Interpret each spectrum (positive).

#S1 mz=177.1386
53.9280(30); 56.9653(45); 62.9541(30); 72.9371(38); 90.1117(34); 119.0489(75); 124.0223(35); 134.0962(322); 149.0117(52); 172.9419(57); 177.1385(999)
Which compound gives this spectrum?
Ion formula C11H17N2+; adduct and structure open. A better scan would help confirm this. RT = 0.0 min

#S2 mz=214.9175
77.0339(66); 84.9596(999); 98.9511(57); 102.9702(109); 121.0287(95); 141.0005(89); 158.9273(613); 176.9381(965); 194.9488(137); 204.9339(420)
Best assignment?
Likely inorganic or metal-containing ion. (p = 0.80). RT = 0.1 min

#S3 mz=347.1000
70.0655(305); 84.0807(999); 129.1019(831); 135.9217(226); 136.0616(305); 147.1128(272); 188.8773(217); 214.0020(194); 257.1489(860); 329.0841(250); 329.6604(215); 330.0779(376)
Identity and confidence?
Small ions: 147.1128 C6H15N2O2+, 136.0616 C5H6N5+, 84.0807 C5H10N+, 70.0655 C4H8N+. No confident formula. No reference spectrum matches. RT = 0.3 min

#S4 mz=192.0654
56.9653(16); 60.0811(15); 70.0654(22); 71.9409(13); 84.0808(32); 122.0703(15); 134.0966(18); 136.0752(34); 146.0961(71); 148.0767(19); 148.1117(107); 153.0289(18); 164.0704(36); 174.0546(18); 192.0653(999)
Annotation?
Ion formula C10H10NO3+; adduct and structure open. A better scan would help confirm this. RT = 0.4 min

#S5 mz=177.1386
91.0543(54) [C7H7+ (C4H10N2 lost)]; 119.0496(156); 134.0963(396) [C9H12N+ (C2H5N lost)]; 160.0758(246); 177.1382(999) [C11H17N2+ precursor]
Best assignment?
Likely formula C11H16N2 ([M+H]+, ion C11H17N2+). (p = 0.81). RT = 1.2 min.
Ranked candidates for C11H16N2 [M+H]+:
- 1-(3-Methylphenyl)piperazine, Cc1cccc(N2CCNCC2)c1: 5%
- Ortho-Methylphenylpiperazine, Cc1ccccc1N1CCNCC1: 4%
- 1-(4-methylphenyl)piperazine, Cc1ccc(N2CCNCC2)cc1: 4%
- other: 87%

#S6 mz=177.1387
58.0657(49) [C3H8N+ (C8H9N lost)]; 88.1099(38); 89.0771(40); 91.0542(48) [C7H7+ (C4H10N2 lost)]; 119.0492(157); 134.0963(448) [C9H12N+ (C2H5N lost)]; 177.1384(999) [C11H17N2+ precursor]
What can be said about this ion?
Likely formula C11H16N2 ([M+H]+, ion C11H17N2+). (p = 0.87). RT = 1.7 min.
Ranked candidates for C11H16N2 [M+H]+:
- 1-(3-Methylphenyl)piperazine, Cc1cccc(N2CCNCC2)c1: 20%
- 1-(4-methylphenyl)piperazine, Cc1ccc(N2CCNCC2)cc1: 5%
- Ortho-Methylphenylpiperazine, Cc1ccccc1N1CCNCC1: 3%
- 1-methyl-3-phenylpiperazine, CN1CCNC(c2ccccc2)C1: 3%
- other: 69%

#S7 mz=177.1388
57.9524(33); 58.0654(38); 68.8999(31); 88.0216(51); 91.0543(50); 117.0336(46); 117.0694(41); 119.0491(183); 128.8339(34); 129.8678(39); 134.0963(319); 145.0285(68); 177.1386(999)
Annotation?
Ion formula C11H17N2+; adduct and structure open. RT = 2.3 min

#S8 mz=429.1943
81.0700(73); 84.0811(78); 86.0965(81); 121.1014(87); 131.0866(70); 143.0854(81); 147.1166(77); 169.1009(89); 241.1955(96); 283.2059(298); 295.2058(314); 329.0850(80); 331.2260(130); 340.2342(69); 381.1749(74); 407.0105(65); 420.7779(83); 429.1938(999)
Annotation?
Small ions: 169.1009 C13H13+, 147.1166 C11H15+, 143.0854 C11H11+, 121.1014 C9H13+, 86.0965 C5H12N+, 84.0811 C5H10N+, 81.0700 C6H9+. No confident formula. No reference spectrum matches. RT = 2.8 min

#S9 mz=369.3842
79.9567(32); 86.0964(52) [C5H12N+]; 90.9838(32); 114.0539(37); 160.2101(35); 282.1151(39); 324.3257(999) [C21H42NO+ (C2H7N lost)]; 325.3280(80); 369.3843(654) [C23H49N2O+ precursor]
Which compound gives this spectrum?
Likely Stearamidopropyl dimethylamine, CCCCCCCCCCCCCCCCCC(=O)NCCCN(C)C or a close isomer (C23H48N2O, [M+H]+). Likely class: Fatty Acyls. (p = 0.77). RT = 2.9 min.
Ranked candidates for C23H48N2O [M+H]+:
- Stearamidopropyl dimethylamine, CCCCCCCCCCCCCCCCCC(=O)NCCCN(C)C: 77%
- N-[3-(dimethylamino)propyl]-16-methylheptadecanamide, CC(C)CCCCCCCCCCCCCCC(=O)NCCCN(C)C: 3%
- other: 20%

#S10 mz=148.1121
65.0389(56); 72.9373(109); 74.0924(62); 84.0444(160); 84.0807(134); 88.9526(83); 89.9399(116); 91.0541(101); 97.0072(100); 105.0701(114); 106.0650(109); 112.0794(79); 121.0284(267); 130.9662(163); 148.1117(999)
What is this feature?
Tentative composition C10H14N+. RT = 3.0 min

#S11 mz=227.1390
52.8925(66); 54.0818(55); 69.0338(79) [C4H5O+ (C7H14N2O2 lost)]; 86.0967(77) [C5H12N+ (C6H7NO3 lost)]; 97.0281(152) [C5H5O2+ (C6H14N2O lost)]; 126.0551(87) [C6H8NO2+ (C5H11NO lost)]; 157.0606(999) [C6H9N2O3+ (C5H10 lost)]; 221.0388(73)
Which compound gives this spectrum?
[M+H]+ of C11H18N2O3; best candidate, uncertain: pentobarbital, CCCC(C)C1(CC)C(=O)NC(=O)NC1=O. (p = 0.60). RT = 3.1 min.
Ranked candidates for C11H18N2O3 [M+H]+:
- pentobarbital, CCCC(C)C1(CC)C(=O)NC(=O)NC1=O: 60%
- Amobarbital, CCC1(CCC(C)C)C(=O)N=C(O)NC1=O: 14%
- 5-ethyl-5-pentan-3-yl-1,3-diazinane-2,4,6-trione, CCC(CC)C1(CC)C(=O)NC(=O)NC1=O: 8%
- other: 18%

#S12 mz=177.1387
58.0656(29) [C3H8N+ (C8H9N lost)]; 69.0338(27); 90.0887(23); 91.0542(33) [C7H7+ (C4H10N2 lost)]; 95.0854(34) [C7H11+ (C4H6N2 lost)]; 119.0490(96); 121.1011(54) [C9H13+ (C2H4N2 lost)]; 134.0963(293) [C9H12N+ (C2H5N lost)]; 135.1165(36) [C10H15+ (CH2N2 lost)]; 145.0283(44); 177.1385(999) [C11H17N2+ precursor]
Identity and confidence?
Likely formula C11H16N2 ([M+H]+, ion C11H17N2+). (p = 0.84). RT = 3.3 min.
Ranked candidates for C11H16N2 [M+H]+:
- 1-(3-Methylphenyl)piperazine, Cc1cccc(N2CCNCC2)c1: 19%
- 1-(4-methylphenyl)piperazine, Cc1ccc(N2CCNCC2)cc1: 5%
- Ortho-Methylphenylpiperazine, Cc1ccccc1N1CCNCC1: 3%
- 1-methyl-3-phenylpiperazine, CN1CCNC(c2ccccc2)C1: 3%
- other: 70%

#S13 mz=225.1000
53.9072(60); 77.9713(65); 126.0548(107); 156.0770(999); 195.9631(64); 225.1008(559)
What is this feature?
Ion formula C12H14N2NaO+; adduct and structure open. This ion alone may not settle the call. RT = 3.3 min

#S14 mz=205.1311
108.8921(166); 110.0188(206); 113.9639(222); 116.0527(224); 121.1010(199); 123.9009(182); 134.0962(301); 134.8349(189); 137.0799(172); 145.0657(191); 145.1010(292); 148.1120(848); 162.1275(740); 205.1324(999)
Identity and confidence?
Tentative composition C10H18N2NaO+. A better scan would help confirm this. RT = 3.4 min

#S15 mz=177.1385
54.8960(18); 58.0655(23) [C3H8N+ (C8H9N lost)]; 79.0545(20) [C6H7+ (C5H10N2 lost)]; 91.0545(39) [C7H7+ (C4H10N2 lost)]; 93.0696(30) [C7H9+ (C4H8N2 lost)]; 107.0856(24) [C8H11+ (C3H6N2 lost)]; 119.0490(89); 121.1008(44) [C9H13+ (C2H4N2 lost)]; 134.0964(215) [C9H12N+ (C2H5N lost)]; 136.8262(19); 136.8888(25); 139.1335(20); 167.0365(24); 177.1386(999) [C11H17N2+ precursor]
What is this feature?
Likely formula C11H16N2 ([M+H]+, ion C11H17N2+). (p = 0.84). RT = 3.9 min.
Ranked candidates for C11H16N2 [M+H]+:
- 1-(3-Methylphenyl)piperazine, Cc1cccc(N2CCNCC2)c1: 9%
- Ortho-Methylphenylpiperazine, Cc1ccccc1N1CCNCC1: 4%
- other: 87%

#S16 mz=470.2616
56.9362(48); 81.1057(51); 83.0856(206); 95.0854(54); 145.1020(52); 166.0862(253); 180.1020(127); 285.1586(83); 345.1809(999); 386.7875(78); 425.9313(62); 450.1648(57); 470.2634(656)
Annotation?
Small ions: 95.0854 C7H11+, 83.0856 C6H11+. No confident formula. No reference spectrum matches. RT = 3.9 min

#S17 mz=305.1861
81.0700(81) [C6H9+]; 93.0701(72) [C7H9+]; 109.0648(108) [C7H9O+ (C10H16N2O2 lost)]; 122.0959(65) [C8H12N+ (C9H13NO3 lost)]; 145.1817(58); 180.1019(999) [C10H14NO2+ (C7H11NO lost)]; 241.1954(60); 287.9467(56)
What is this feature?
Tentative composition C17H25N2O3+. (p = 0.73). RT = 3.9 min

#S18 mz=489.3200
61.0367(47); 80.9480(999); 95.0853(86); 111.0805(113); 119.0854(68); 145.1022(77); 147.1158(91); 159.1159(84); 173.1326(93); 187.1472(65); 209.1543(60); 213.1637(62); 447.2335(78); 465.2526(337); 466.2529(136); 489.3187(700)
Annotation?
Tentative composition C27H46NaO6+. A better scan would help confirm this. Much of the strong signal is not assigned to this ion. RT = 4.6 min

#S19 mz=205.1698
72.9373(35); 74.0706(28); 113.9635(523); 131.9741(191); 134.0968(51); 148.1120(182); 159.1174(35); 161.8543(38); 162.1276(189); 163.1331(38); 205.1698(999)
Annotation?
Likely formula C13H20N2 ([M+H]+, ion C13H21N2+). RT = 4.8 min

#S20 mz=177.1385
58.0655(24) [C3H8N+ (C8H9N lost)]; 78.9696(16); 79.0548(16) [C6H7+ (C5H10N2 lost)]; 81.0700(25) [C6H9+ (C5H8N2 lost)]; 83.0857(16) [C6H11+ (C5H6N2 lost)]; 88.0214(14); 93.0697(26) [C7H9+ (C4H8N2 lost)]; 95.0854(72) [C7H11+ (C4H6N2 lost)]; 107.0855(97) [C8H11+ (C3H6N2 lost)]; 109.1007(18) [C8H13+ (C3H4N2 lost)]; 119.0485(63); 121.1010(135) [C9H13+ (C2H4N2 lost)]; 134.0964(342) [C9H12N+ (C2H5N lost)]; 135.1169(19) [C10H15+ (CH2N2 lost)]; 136.8837(15); 145.0280(20); 149.1322(19); 177.1385(999) [C11H17N2+ precursor]
What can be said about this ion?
Likely formula C11H16N2 ([M+H]+, ion C11H17N2+). (p = 0.89). RT = 5.0 min.
Ranked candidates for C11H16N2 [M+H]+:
- 1-(3-Methylphenyl)piperazine, Cc1cccc(N2CCNCC2)c1: 10%
- 1-(4-methylphenyl)piperazine, Cc1ccc(N2CCNCC2)cc1: 6%
- Ortho-Methylphenylpiperazine, Cc1ccccc1N1CCNCC1: 4%
- other: 80%

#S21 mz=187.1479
70.9178(47); 88.0214(420); 104.1408(53); 131.0850(211) [C10H11+ (C4H8 lost)]; 133.8821(52); 145.1011(472) [C11H13+ (C3H6 lost)]; 159.1167(112) [C12H15+ (C2H4 lost)]; 172.1234(57); 187.1475(999) [C14H19+ precursor]
What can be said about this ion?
Ion formula C14H19+; adduct and structure open. A better scan would help confirm this. (p = 0.98). RT = 5.0 min

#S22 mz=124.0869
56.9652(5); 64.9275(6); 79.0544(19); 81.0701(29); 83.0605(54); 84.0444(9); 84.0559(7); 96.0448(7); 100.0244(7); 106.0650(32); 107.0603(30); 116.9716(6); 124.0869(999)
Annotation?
Ion formula C6H10N3+; adduct and structure open. RT = 5.5 min

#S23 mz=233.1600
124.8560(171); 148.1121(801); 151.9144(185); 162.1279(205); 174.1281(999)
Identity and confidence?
No confident formula. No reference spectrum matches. RT = 5.5 min

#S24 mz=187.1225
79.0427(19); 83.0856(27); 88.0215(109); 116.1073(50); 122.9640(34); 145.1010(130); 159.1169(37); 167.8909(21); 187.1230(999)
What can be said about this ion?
Ion formula C12H15N2+; adduct and structure open. A better scan would help confirm this. RT = 5.6 min

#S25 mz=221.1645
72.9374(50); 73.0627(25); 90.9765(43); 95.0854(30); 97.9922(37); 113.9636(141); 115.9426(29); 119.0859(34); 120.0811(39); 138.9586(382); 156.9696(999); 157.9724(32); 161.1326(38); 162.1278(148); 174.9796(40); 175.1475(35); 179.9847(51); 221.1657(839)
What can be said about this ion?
Likely inorganic or metal-containing ion. (p = 0.80). RT = 5.6 min

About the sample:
Sample origin: Rattus norvegicus
Instrument: Q Exactive
Run details: material: cecum; setting: site MI; extract: 50% MeOH; method: C18 reverse phase, positive mode, Q Exactive
Project: CMI - SEED - Cecum Metabolomics
